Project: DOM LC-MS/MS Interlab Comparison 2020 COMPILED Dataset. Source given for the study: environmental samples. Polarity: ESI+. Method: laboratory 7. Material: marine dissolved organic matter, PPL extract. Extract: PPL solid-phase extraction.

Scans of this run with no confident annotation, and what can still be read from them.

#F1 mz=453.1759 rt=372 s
(95.0497,0.15) [C6H7O+]  (315.1233,0.14) [C18H19O5+]  (329.1390,0.14) [C19H21O5+]  (343.1185,0.14) [C19H19O6+]  (357.1325,0.18)  (375.1437,0.21)  (403.1389,0.14)  (421.1536,0.14)  (435.1661,0.13) [C22H27O9+ (H2O lost)]  (453.1789,1.00) [C22H29O10+ precursor]
Call: C22H29O10+; most likely C22H28O10 as [M+H]+. No structure assigned. Confidence 0.92.

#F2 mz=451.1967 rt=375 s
(109.0650,0.57) [C7H9O+]  (281.1160,0.54)  (299.1280,0.55) [C18H19O4+]  (313.1070,0.56)  (313.1436,0.63) [C19H21O4+]  (327.1235,0.60)  (373.1255,0.71)  (419.1312,1.00)  (433.1370,0.72)  (433.1961,0.77)
Call: The ion is C23H31O9+. This scan alone may not settle the call. Confidence 0.94.

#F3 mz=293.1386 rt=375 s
(91.0547,0.36) [C7H7+]  (159.0807,0.25) [C11H11O+]  (173.0964,0.36) [C12H13O+]  (187.1119,0.35) [C13H15O+]  (201.0914,0.26) [C13H13O2+ (C3H8O3 lost)]  (215.1066,0.33) [C14H15O2+ (C2H6O3 lost)]  (233.1166,0.49)  (247.1328,0.33) [C15H19O3+ (CH2O2 lost)]  (275.1281,0.27) [C16H19O4+ (H2O lost)]  (293.1384,1.00) [C16H21O5+ precursor]
Call: The ion is C16H21O5+. Confidence 1.00.

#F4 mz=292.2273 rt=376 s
(58.0659,0.13) [C3H8N+]  (91.0547,0.50) [C7H7+]  (191.0376,0.04)  (200.1648,0.27) [C11H22NO2+ (C7H8 lost)]  (208.0636,0.05)  (232.0993,0.06)  (260.0936,0.05)  (260.1286,0.10)  (274.1064,0.03)  (292.2270,1.00) [C18H30NO2+ precursor]
Call: C18H30NO2+; most likely C18H29NO2 as [M+H]+. No structure assigned. This scan alone may not settle the call. Confidence 0.73.

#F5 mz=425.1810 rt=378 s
(81.0341,1.00) [C5H5O+]  (109.0649,0.26) [C7H9O+]  (141.0549,0.76) [C7H9O3+]  (177.0048,0.89)  (269.1172,0.27)  (287.1283,0.33) [C17H19O4+]  (315.1223,0.26)  (329.1380,0.26)  (347.1501,0.27) [C19H23O6+ (C2H6O3 lost)]  (375.1461,0.26) [C20H23O7+ (CH6O2 lost)]
Call: C21H29O9+; most likely C21H28O9 as [M+H]+. No structure assigned. Confidence 0.82.

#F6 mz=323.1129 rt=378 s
(203.1068,0.35) [C13H15O2+]  (217.0499,0.33) [C12H9O4+]  (217.1219,0.37)  (235.0604,0.47) [C12H11O5+ (C4H8O2 lost)]  (245.1172,0.46) [C15H17O3+ (CH2O4 lost)]  (259.0602,0.63) [C14H11O5+ (C2H8O2 lost)]  (277.0709,1.00) [C14H13O6+ (C2H6O lost)]  (291.0869,0.56) [C15H15O6+ (CH4O lost)]  (305.1384,0.43)  (323.1111,0.62) [C16H19O7+ precursor]
Call: C16H19O7+; most likely C16H18O7 as [M+H]+. No structure assigned. Confidence 0.83.

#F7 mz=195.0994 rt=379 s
(93.0704,0.27) [C7H9+]  (107.0859,0.49) [C8H11+ (CH5NaO3 lost)]  (121.0651,0.23) [C8H9O+ (CH7NaO2 lost)]  (121.1015,0.42) [C9H13+ (H3NaO3 lost)]  (135.0807,0.87) [C9H11O+ (H5NaO2 lost)]  (135.1170,0.29)  (149.0963,0.31)  (163.0754,0.18)  (177.0911,0.20)  (195.1006,1.00) [C9H16NaO3+ precursor]
Call: Tentative composition C9H16NaO3+. This ion alone may not settle the call. Confidence 0.57.

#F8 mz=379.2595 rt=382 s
(98.0969,0.03) [C6H12N+]  (213.0910,0.03)  (227.1067,0.03)  (301.1437,0.03)  (315.1590,0.03)  (319.1184,0.03)  (347.1132,0.03)  (361.1654,0.03)  (361.2488,0.28) [C21H33N2O3+ (H2O lost)]  (379.2594,1.00) [C21H35N2O4+ precursor]
Call: Tentative composition C21H35N2O4+. This scan alone may not settle the call. Confidence 0.71.

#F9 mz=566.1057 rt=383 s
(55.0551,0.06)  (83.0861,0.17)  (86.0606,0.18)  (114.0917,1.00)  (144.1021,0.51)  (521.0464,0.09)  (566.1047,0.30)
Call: Low-mass fragments fit 144.1021 C7H14NO2+, 114.0917 C6H12NO+, 86.0606 C4H8NO+, 83.0861 C6H11+.

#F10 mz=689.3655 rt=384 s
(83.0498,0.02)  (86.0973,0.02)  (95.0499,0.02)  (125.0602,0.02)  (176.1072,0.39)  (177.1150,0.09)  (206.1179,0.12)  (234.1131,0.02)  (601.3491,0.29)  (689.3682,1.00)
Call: Low-mass fragments fit 125.0602 C7H9O2+, 95.0499 C6H7O+, 83.0498 C5H7O+. Ranked ion formulas (unconfirmed): C36H53N2O11+, score 0.10.

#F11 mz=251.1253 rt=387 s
(163.0756,0.11) [C10H11O2+ (C2H9NaO2 lost)]  (163.1118,0.12) [C11H15O+ (CH5NaO3 lost)]  (173.0964,0.11) [C12H13O+ (H7NaO3 lost)]  (177.0912,0.11) [C11H13O2+ (CH7NaO2 lost)]  (191.0703,0.15)  (191.1069,0.22) [C12H15O2+ (H5NaO2 lost)]  (205.1225,0.18)  (219.1017,0.11)  (233.1166,0.13) [C12H18NaO3+ (H2O lost)]  (251.1260,1.00) [C12H20NaO4+ precursor]
Call: C12H20NaO4+; most likely C12H20O4 as [M+Na]+. No structure assigned. Confidence 0.87.

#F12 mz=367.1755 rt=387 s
(59.0500,0.88) [C3H7O+]  (173.0968,0.40) [C12H13O+]  (201.0911,0.51) [C13H13O2+]  (229.0860,0.53)  (229.1220,0.45)  (247.0956,0.52)  (261.1111,0.41)  (289.1439,0.44) [C17H21O4+ (C2H6O3 lost)]  (307.1194,0.43) [C16H19O6+ (C3H8O lost)]  (367.1754,1.00) [C19H27O7+ precursor]
Call: C19H27O7+; most likely C19H26O7 as [M+H]+. No structure assigned. Confidence 0.81.

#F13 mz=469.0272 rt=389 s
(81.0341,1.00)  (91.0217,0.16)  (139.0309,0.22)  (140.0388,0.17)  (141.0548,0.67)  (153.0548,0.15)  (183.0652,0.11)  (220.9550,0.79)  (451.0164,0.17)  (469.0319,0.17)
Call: Low-mass fragments fit 153.0548 C8H9O3+, 141.0548 C7H9O3+, 81.0341 C5H5O+.

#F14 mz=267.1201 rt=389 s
(111.0444,0.10) [C6H7O2+]  (147.0805,0.08) [C10H11O+]  (161.0963,0.09) [C11H13O+]  (175.0753,0.08) [C11H11O2+ (CH9NaO3 lost)]  (189.0911,0.10) [C12H13O2+ (H7NaO3 lost)]  (193.0856,0.08)  (207.1010,0.15)  (209.1169,0.10)  (235.0951,0.08) [C11H16NaO4+ (CH4O lost)]  (267.1201,1.00) [C12H20NaO5+ precursor]
Call: C12H20NaO5+; most likely C12H20O5 as [M+Na]+. No structure assigned. Confidence 0.73.

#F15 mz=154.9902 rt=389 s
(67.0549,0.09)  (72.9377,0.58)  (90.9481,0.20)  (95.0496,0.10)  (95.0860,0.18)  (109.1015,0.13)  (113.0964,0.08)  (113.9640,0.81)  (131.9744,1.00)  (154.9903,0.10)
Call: Likely inorganic or metal-containing ion. Confidence 0.80.
